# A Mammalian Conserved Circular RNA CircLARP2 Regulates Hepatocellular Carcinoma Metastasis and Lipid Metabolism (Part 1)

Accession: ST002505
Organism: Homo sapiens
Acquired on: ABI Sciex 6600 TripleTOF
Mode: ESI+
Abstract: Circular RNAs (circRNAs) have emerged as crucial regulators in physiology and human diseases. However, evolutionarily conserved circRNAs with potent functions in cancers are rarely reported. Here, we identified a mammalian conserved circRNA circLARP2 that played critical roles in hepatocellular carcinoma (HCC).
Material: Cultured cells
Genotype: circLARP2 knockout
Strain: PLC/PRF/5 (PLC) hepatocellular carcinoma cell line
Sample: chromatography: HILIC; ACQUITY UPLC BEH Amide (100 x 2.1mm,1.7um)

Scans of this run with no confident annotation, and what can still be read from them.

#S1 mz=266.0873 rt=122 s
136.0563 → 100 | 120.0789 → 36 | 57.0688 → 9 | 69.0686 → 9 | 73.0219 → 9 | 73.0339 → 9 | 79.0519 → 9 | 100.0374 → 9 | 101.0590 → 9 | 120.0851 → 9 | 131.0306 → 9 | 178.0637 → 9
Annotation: Fragments with one fitting formula: 69.0686 C5H9+, 57.0688 C4H9+. Candidate ion formulas, none certain: C10H20NO3S2+, score 0.13. The spectrum may be mixed.

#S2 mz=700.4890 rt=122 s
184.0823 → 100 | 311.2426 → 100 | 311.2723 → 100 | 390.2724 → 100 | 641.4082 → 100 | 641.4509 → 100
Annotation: Ion formula probably C36H72NNaO8P+. Class: Glycerophospholipids. This scan alone may not settle the call. Confidence 0.75. The spectrum may be mixed.
Assigned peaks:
  390.2724 = C18H42NNaO4P+

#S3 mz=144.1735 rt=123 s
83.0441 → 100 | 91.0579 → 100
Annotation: Ion formula probably C9H22N+. This scan alone may not settle the call. The spectrum may be mixed.

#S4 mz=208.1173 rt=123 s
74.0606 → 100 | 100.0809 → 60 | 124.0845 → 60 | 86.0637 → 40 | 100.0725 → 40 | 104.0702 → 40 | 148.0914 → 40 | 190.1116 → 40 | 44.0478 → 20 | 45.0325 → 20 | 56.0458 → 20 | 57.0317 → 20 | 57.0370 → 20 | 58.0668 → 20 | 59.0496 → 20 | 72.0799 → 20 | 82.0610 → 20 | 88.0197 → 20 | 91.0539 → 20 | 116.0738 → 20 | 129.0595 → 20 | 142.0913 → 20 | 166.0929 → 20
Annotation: Tentatively Miglitol, OCCN1CC(O)C(O)C(O)C1CO or a related isomer (C8H17NO5, [M+H]+). Much of the strong signal is not assigned to this ion.

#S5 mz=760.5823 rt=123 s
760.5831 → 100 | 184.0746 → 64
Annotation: C42H83NO8P+; most likely C42H82NO8P as [M+H]+. No structure assigned. Class: Glycerophospholipids. Confidence 0.81.

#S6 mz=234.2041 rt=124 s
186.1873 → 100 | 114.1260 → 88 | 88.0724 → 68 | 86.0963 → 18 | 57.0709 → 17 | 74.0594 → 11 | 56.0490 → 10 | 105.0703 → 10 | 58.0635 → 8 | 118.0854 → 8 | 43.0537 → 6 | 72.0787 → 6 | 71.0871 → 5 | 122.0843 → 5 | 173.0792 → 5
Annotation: Ion formula probably C12H28NO3+. This spectrum alone may not be enough to confirm it. Much of the strong signal is not assigned to this ion.

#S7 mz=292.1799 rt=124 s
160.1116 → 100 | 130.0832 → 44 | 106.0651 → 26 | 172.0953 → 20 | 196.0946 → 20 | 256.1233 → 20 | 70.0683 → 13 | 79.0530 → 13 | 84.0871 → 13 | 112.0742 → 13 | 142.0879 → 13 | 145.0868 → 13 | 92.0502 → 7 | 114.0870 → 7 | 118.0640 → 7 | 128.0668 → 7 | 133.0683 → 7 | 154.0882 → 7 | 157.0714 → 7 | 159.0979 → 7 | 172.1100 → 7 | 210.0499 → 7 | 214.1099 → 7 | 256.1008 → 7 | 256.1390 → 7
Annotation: Ion formula probably C19H22N3+. Much of the strong signal is not assigned to this ion.

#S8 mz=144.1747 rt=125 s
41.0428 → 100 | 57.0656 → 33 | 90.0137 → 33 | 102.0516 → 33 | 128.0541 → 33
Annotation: Ion formula probably C9H22N+. This scan alone may not settle the call. Much of the strong signal is not assigned to this ion. The spectrum may be mixed.

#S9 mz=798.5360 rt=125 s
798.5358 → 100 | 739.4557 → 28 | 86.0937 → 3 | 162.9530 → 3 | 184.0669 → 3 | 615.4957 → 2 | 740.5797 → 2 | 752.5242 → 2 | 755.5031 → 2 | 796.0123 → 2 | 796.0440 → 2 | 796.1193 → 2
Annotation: Ion formula probably C42H82KNO8P+. This scan alone may not settle the call.

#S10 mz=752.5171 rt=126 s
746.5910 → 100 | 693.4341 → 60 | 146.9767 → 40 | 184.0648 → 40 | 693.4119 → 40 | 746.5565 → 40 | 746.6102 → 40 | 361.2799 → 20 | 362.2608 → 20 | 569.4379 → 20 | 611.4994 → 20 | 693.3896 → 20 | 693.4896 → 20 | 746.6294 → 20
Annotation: The ion is C40H76NNaO8P+. This ion alone may not settle the call.

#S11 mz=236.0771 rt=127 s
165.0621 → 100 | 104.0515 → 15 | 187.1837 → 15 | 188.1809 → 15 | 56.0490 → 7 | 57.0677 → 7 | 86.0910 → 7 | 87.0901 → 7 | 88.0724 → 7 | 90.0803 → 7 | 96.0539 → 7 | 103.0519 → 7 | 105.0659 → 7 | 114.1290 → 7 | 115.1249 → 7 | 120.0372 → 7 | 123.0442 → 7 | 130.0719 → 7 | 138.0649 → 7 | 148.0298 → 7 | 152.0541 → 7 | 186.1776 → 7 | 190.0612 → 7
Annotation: Fragments with one fitting formula: 87.0901 C4H11N2+, 56.0490 C3H6N+. The spectrum may be mixed.

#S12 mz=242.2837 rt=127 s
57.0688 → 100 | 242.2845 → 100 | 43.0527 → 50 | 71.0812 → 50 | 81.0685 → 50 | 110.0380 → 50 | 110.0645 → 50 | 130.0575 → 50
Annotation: The ion is C16H36N+.

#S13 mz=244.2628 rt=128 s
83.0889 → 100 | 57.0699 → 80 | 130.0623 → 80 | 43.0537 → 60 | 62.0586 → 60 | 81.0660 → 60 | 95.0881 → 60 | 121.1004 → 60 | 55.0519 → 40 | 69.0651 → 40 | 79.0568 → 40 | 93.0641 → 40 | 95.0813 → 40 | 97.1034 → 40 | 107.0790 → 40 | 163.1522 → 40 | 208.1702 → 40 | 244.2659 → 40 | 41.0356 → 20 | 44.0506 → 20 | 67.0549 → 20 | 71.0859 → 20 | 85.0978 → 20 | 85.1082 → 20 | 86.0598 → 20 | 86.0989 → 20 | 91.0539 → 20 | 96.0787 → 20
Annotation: Ion formula probably C15H34NO+. This scan alone may not settle the call. Much of the strong signal is not assigned to this ion.

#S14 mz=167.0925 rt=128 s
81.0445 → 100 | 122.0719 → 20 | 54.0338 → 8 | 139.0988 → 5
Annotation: [M+H]+ of C7H10N4O; best candidate, uncertain: 4-amino-5-formamidomethyl-2-methylpyrimidine, Cc1ncc(CNC=O)c(N)n1. Confidence 0.66.
Chance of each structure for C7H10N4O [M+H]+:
  4-amino-5-formamidomethyl-2-methylpyrimidine, Cc1ncc(CNC=O)c(N)n1 66%
  none of these 34%
Assigned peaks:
  54.0338 = C3H4N+
  81.0445 = C4H5N2+ loss of C3H6N2O
  122.0719 = C6H8N3+ loss of CH3NO
  139.0988 = C6H11N4+ loss of CO

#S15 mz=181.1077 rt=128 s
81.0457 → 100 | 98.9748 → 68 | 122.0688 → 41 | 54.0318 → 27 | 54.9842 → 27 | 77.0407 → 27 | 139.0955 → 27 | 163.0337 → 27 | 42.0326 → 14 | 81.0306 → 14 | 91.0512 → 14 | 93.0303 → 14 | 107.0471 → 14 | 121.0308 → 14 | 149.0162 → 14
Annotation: Ion formula probably C8H13N4O+. This ion alone may not settle the call. Much of the strong signal is not assigned to this ion.

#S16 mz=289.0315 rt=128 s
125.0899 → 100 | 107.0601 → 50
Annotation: Ion formula probably C10H10KN4O4+. This ion alone may not settle the call. Much of the strong signal is not assigned to this ion. The spectrum may be mixed.

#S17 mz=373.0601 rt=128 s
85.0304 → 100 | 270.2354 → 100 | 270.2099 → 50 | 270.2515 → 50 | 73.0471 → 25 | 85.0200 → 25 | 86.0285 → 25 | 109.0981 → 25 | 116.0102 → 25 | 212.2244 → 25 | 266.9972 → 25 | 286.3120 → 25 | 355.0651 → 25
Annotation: Ion formula probably C16H18KN2O4S+. This ion alone may not settle the call.

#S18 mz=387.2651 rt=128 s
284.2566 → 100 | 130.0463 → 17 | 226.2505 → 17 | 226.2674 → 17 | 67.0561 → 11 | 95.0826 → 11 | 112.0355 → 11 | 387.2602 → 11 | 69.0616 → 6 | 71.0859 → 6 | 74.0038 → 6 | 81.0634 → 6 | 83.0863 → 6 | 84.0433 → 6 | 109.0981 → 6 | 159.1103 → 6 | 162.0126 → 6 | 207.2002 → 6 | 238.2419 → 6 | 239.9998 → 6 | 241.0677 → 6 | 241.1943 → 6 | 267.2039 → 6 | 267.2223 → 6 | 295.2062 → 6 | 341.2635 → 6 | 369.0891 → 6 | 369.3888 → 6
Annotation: Fragments with one fitting formula: 83.0863 C6H11+, 71.0859 C5H11+.

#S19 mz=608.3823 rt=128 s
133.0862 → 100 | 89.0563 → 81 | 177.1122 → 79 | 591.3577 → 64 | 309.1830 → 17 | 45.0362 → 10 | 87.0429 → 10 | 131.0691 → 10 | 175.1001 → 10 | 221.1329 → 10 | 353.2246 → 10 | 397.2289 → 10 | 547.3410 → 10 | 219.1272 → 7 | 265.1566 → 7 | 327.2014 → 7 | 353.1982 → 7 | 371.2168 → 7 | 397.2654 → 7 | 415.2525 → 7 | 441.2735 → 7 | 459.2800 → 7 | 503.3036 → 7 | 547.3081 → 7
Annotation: [M+NH4]+ of C26H54O14, probably HO-PEG13-OH, OCCOCCOCCOCCOCCOCCOCCOCCOCCOCCOCCOCCOCCO. Class: Organooxygen compounds. Confidence 0.82.
Chance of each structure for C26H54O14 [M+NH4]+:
  HO-PEG13-OH, OCCOCCOCCOCCOCCOCCOCCOCCOCCOCCOCCOCCOCCO 82%
  none of these 18%
Assigned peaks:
  87.0429 = C4H7O2+
  131.0691 = C6H11O3+
  133.0862 = C6H13O3+
  177.1122 = C8H17O4+
  221.1329 = C17H17+
  265.1566 = C19H21O+
  309.1830 = C21H25O2+
  327.2014 = C14H31O8+
  415.2525 = C18H39O10+
  459.2800 = C20H43O11+
  503.3036 = C22H47O12+
  591.3577 = C26H55O14+ loss of NH3
